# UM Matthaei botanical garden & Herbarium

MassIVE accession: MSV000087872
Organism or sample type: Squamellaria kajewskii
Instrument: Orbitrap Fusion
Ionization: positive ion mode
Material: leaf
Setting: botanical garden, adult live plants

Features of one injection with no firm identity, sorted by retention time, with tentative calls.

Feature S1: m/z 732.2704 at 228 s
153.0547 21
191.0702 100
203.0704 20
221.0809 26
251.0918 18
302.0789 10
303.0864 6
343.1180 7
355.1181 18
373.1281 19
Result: C32H46NO18+; most likely C32H42O18 as [M+NH4]+. No structure assigned. A better scan would help confirm this.
Peaks:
  m/z 373.1281 C20H21O7+
  m/z 355.1181 C20H19O6+
  m/z 343.1180 C19H19O6+
  m/z 303.0864 C16H15O6+
  m/z 251.0918 C13H15O5+
  m/z 221.0809 C12H13O4+
  m/z 203.0704 C12H11O3+
  m/z 191.0702 C11H11O3+
  m/z 153.0547 C8H9O3+

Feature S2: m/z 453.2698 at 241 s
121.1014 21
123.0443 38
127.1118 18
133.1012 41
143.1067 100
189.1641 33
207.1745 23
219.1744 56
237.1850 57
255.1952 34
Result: Fragments with one fitting formula: 143.1067 C8H15O2+, 133.1012 C10H13+, 127.1118 C8H15O+, 123.0443 C7H7O2+, 121.1014 C9H13+.

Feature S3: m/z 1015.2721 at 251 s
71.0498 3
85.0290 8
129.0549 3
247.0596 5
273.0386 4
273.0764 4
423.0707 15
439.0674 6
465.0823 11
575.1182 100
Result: C45H52NaO25+; most likely C45H52O25 as [M+Na]+. No structure assigned. This ion alone may not settle the call.
Peaks:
  m/z 465.0823 C24H17O10+
  m/z 439.0674 C22H15O10+
  m/z 423.0707 C22H15O9+
  m/z 247.0596 C13H11O5+
  m/z 85.0290 C4H5O2+

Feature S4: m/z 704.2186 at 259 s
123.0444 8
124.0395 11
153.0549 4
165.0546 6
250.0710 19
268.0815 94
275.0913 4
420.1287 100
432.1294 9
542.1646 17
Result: Formula candidates: C33H38NO16+ 0.67. Under C33H38NO16+: main product ions: 542.1646 C27H28NO11+, 432.1294 C21H22NO9+, 420.1287 C20H22NO9+, 268.0815 C12H14NO6+, 250.0710 C12H12NO5+, 165.0546 C9H9O3+, 153.0549 C8H9O3+, 123.0444 C7H7O2+. Precursor loses C6H10O5 to 542.1646.

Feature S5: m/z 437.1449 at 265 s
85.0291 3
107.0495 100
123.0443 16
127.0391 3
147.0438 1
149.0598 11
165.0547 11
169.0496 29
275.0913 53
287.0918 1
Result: Tentatively Phloridzin, O=C(CCc1ccc(O)cc1)c1c(O)cc(O)cc1OC1OC(CO)C(O)C(O)C1O or a related isomer (C21H24O10, [M+H]+). Likely class: Flavonoids.
Peaks:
  m/z 275.0913 C15H15O5+
  m/z 169.0496 C8H9O4+
  m/z 165.0547 C9H9O3+
  m/z 149.0598 C9H9O2+
  m/z 123.0443 C7H7O2+
  m/z 107.0495 C7H7O+
Structure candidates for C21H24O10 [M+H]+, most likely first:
  Phloridzin, O=C(CCc1ccc(O)cc1)c1c(O)cc(O)cc1OC1OC(CO)C(O)C(O)C1O, p=52%
  Trilobatin, O=C(CCc1ccc(O)cc1)c1c(O)cc(OC2OC(CO)C(O)C(O)C2O)cc1O, p=8%
  O=C(Cc1ccc(O)cc1)Cc1c(O)cc(O)cc1OC1OC(CO)C(O)C(O)C1O, p=5%
  something else, p=35%

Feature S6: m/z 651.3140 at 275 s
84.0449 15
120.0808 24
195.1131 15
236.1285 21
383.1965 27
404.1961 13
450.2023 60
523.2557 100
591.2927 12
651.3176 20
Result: Precursor loses C2H4O2 to 591.2927. Fragments with one fitting formula: 120.0808 C8H10N+, 84.0449 C4H6NO+. Commonly read as 120.0808 (phenylalanine immonium), though other structures fit.

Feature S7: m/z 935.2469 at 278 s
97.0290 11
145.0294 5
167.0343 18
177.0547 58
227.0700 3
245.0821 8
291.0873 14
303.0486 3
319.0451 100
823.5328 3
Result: C42H47O24+; most likely C42H46O24 as [M+H]+. No structure assigned.
Peaks:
  m/z 319.0451 C15H11O8+
  m/z 291.0873 C15H15O6+
  m/z 177.0547 C10H9O3+
  m/z 167.0343 C8H7O4+
  m/z 145.0294 C9H5O2+
  m/z 97.0290 C5H5O2+

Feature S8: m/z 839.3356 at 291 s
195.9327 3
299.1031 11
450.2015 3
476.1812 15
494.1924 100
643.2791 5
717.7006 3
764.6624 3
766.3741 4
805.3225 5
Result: C41H51N4O15+; most likely C41H50N4O15 as [M+H]+. No structure assigned. Likely class: Tetrapyrroles and derivatives. A better scan would help confirm this.
Peaks:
  m/z 643.2791 C40H39N2O6+
  m/z 494.1924 C26H28N3O7+
  m/z 476.1812 C26H26N3O6+
  m/z 299.1031 C16H15N2O4+
Structure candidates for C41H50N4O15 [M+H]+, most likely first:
  Ep-PxB-2, COC(=O)C1C(=O)c2c([nH]c(Cc3[nH]c(C=O)c(C)c3CCOC3OC(CO)C(O)C(O)C3O)c2C)C1c1[nH]c(C=C2NC(=O)C(C(O)CO)=C2C)c(C)c1CCC(=O)O, p=30%
  something else, p=70%

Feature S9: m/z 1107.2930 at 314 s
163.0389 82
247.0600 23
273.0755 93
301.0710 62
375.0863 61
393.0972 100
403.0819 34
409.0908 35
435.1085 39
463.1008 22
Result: Tentative composition C60H51O21+.
Peaks:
  m/z 435.1085 C24H19O8+
  m/z 403.0819 C23H15O7+
  m/z 393.0972 C22H17O7+
  m/z 375.0863 C22H15O6+
  m/z 301.0710 C16H13O6+
  m/z 273.0755 C15H13O5+
  m/z 247.0600 C13H11O5+
  m/z 163.0389 C9H7O3+
Structure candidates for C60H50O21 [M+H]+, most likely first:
  Oc1ccc2c(c1)OC(c1ccc(O)c(O)c1)C(O)C2c1cc2c(cc1O)OC(c1ccc(O)c(O)c1)C(O)C2c1c(O)c(C2c3ccc(O)cc3OC(c3ccc(O)c(O)c3)C2O)c(O)c2c1OC(c1ccc(O)c(O)c1)C(O)C2, p=9%
  Oc1ccc2c(c1)OC(c1ccc(O)c(O)c1)C(O)C2c1cc2c(cc1O)OC(c1ccc(O)c(O)c1)C(O)C2c1c(O)c2c(c(C3c4ccc(O)cc4OC(c4ccc(O)c(O)c4)C3O)c1O)OC(c1ccc(O)c(O)c1)C(O)C2, p=5%
  something else, p=86%

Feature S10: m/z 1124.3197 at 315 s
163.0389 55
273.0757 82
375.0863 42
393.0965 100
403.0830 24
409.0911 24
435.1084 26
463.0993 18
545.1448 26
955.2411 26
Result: C60H54NO21+; most likely C60H50O21 as [M+NH4]+. No structure assigned.
Peaks:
  m/z 435.1084 C24H19O8+
  m/z 409.0911 C22H17O8+
  m/z 393.0965 C22H17O7+
  m/z 375.0863 C22H15O6+
  m/z 273.0757 C15H13O5+
  m/z 163.0389 C9H7O3+
Structure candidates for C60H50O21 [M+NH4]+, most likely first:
  Oc1ccc2c(c1)OC(c1ccc(O)c(O)c1)C(O)C2c1cc2c(cc1O)OC(c1ccc(O)c(O)c1)C(O)C2c1c(O)c(C2c3ccc(O)cc3OC(c3ccc(O)c(O)c3)C2O)c(O)c2c1OC(c1ccc(O)c(O)c1)C(O)C2, p=14%
  Oc1ccc2c(c1)OC(c1ccc(O)c(O)c1)C(O)C2c1cc2c(cc1O)OC(c1ccc(O)c(O)c1)C(O)C2c1cc2c(cc1O)OC(c1ccc(O)c(O)c1)C(O)C2c1c(O)cc2c(c1O)CC(O)C(c1ccc(O)c(O)c1)O2, p=7%
  Oc1ccc2c(c1)OC(c1ccc(O)c(O)c1)C(O)C2c1cc2c(cc1O)OC(c1ccc(O)c(O)c1)C(O)C2c1c(O)c2c(c(C3c4ccc(O)cc4OC(c4ccc(O)c(O)c4)C3O)c1O)OC(c1ccc(O)c(O)c1)C(O)C2, p=4%
  something else, p=75%

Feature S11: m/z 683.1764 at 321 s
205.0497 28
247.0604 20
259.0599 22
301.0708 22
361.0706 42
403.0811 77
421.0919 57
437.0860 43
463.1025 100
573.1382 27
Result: C37H31O13+; most likely C37H30O13 as [M+H]+. No structure assigned. Likely class: Flavonoids. A better scan would help confirm this.
Peaks:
  m/z 573.1382 C31H25O11+
  m/z 463.1025 C25H19O9+
  m/z 437.0860 C23H17O9+
  m/z 421.0919 C23H17O8+
  m/z 403.0811 C23H15O7+
  m/z 361.0706 C21H13O6+
  m/z 301.0708 C16H13O6+
  m/z 259.0599 C14H11O5+
  m/z 247.0604 C13H11O5+
  m/z 205.0497 C11H9O4+

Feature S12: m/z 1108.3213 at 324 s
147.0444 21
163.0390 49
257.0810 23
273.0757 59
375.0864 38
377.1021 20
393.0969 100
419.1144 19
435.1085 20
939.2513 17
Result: C50H59O28+; most likely C50H58O28 as [M+H]+. No structure assigned. Likely class: Flavonoids. The selected precursor is its M+1 isotope peak.

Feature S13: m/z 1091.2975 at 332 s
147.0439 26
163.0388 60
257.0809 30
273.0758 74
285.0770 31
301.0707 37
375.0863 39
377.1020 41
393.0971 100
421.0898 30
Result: Unassigned.

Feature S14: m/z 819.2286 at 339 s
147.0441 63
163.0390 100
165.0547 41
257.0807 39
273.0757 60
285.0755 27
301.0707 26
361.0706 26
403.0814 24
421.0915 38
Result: C45H39O15+; most likely C45H38O15 as [M+H]+. No structure assigned. Likely class: Flavonoids.
Peaks:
  m/z 421.0915 C23H17O8+
  m/z 403.0814 C23H15O7+
  m/z 361.0706 C21H13O6+
  m/z 301.0707 C16H13O6+
  m/z 285.0755 C16H13O5+
  m/z 273.0757 C15H13O5+
  m/z 257.0807 C15H13O4+
  m/z 165.0547 C9H9O3+
  m/z 163.0390 C9H7O3+
  m/z 147.0441 C9H7O2+
Structure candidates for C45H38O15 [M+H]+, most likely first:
  Oc1ccc(C2c3c(O)c(C4CC(c5ccc(O)c(O)c5)Oc5cc(O)ccc54)c4c(c3OC(c3ccc(O)c(O)c3)C2O)CC(O)C(c2ccc(O)c(O)c2)O4)c(O)c1 (in silico), p=7%
  Oc1ccc(C2c3c4c(c(O)c(C5CC(c6ccc(O)c(O)c6)Oc6cc(O)ccc65)c3OC(c3ccc(O)c(O)c3)C2O)CC(O)C(c2ccc(O)c(O)c2)O4)c(O)c1 (in silico), p=3%
  something else, p=90%

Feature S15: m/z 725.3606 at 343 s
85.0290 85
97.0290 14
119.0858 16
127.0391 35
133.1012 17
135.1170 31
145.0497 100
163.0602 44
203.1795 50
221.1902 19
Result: Tentative composition C33H57O17+.
Peaks:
  m/z 221.1902 C15H25O+
  m/z 203.1795 C15H23+
  m/z 163.0602 C6H11O5+
  m/z 145.0497 C6H9O4+
  m/z 135.1170 C10H15+
  m/z 133.1012 C10H13+
  m/z 127.0391 C6H7O3+
  m/z 119.0858 C9H11+
  m/z 97.0290 C5H5O2+
  m/z 85.0290 C4H5O2+

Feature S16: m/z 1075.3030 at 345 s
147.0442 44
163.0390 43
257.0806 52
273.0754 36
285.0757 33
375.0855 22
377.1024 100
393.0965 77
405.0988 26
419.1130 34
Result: No annotation.

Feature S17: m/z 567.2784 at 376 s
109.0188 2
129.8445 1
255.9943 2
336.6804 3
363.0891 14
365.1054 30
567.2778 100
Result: Formula candidates: C27H44NaO11+ 0.19.

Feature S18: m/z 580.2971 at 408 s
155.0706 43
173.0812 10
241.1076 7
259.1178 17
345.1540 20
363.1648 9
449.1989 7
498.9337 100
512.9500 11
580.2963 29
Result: Fragments with one fitting formula: 173.0812 C8H13O4+, 155.0706 C8H11O3+.

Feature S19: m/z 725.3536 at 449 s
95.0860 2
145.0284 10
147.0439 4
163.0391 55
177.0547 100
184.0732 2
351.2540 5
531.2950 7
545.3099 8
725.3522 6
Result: Tentative composition C40H53O12+.
Peaks:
  m/z 725.3522 C40H53O12+ (precursor)
  m/z 545.3099 C31H45O8+
  m/z 531.2950 C30H43O8+
  m/z 351.2540 C21H35O4+
  m/z 177.0547 C10H9O3+
  m/z 163.0391 C9H7O3+
  m/z 145.0284 C9H5O2+

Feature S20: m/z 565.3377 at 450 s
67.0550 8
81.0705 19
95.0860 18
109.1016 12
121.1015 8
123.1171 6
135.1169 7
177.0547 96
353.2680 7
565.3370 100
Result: C31H49O9+; most likely C31H48O9 as [M+H]+. No structure assigned.
Peaks:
  m/z 565.3370 C31H49O9+ (precursor)
  m/z 353.2680 C21H37O4+
  m/z 177.0547 C10H9O3+
  m/z 135.1169 C10H15+
  m/z 123.1171 C9H15+
  m/z 121.1015 C9H13+
  m/z 109.1016 C8H13+
  m/z 95.0860 C7H11+
  m/z 81.0705 C6H9+
  m/z 67.0550 C5H7+

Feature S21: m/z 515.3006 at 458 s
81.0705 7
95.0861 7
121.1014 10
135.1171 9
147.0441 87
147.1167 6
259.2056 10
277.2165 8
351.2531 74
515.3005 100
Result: Tentative composition C30H43O7+.
Peaks:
  m/z 515.3005 C30H43O7+ (precursor)
  m/z 351.2531 C21H35O4+
  m/z 277.2165 C18H29O2+
  m/z 259.2056 C18H27O+
  m/z 147.1167 C11H15+
  m/z 147.0441 C9H7O2+
  m/z 135.1171 C10H15+
  m/z 121.1014 C9H13+
  m/z 95.0861 C7H11+
  m/z 81.0705 C6H9+

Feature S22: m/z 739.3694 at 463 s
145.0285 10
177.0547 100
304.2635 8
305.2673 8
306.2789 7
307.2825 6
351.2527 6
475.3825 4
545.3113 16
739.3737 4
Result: Tentative composition C41H55O12+.
Peaks:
  m/z 739.3737 C41H55O12+ (precursor)
  m/z 545.3113 C31H45O8+
  m/z 351.2527 C21H35O4+
  m/z 177.0547 C10H9O3+
  m/z 145.0285 C9H5O2+

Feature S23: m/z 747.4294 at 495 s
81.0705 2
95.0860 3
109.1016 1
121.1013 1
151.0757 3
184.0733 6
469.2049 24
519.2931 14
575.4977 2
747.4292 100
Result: C39H64NaO12+; most likely C39H64O12 as [M+Na]+. No structure assigned. A better scan would help confirm this.
Peaks:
  m/z 747.4292 C39H64NaO12+ (precursor)
  m/z 519.2931 C27H44NaO8+
  m/z 469.2049 C21H34NaO10+
  m/z 184.0733 C9H12O4+•
  m/z 151.0757 C9H11O2+
  m/z 121.1013 C9H13+
  m/z 109.1016 C8H13+
  m/z 95.0860 C7H11+
  m/z 81.0705 C6H9+

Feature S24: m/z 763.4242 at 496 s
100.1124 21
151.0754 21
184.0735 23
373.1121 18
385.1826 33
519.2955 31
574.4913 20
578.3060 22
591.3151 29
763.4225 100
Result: Fragments with one fitting formula: 151.0754 C9H11O2+, 100.1124 C6H14N+.
